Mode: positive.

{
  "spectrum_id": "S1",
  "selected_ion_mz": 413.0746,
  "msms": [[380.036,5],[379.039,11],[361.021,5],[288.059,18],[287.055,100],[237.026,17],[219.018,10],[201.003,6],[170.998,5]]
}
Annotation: Formula candidates: C19H17N4O3S2+, score 0.11. RT 161 s.

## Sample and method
Source given for the study: food metagenome
MS platform: maXis
Material: chive blossom
Method: dilution 1x
Data set: GFOP - subsets - Qemistree
MassIVE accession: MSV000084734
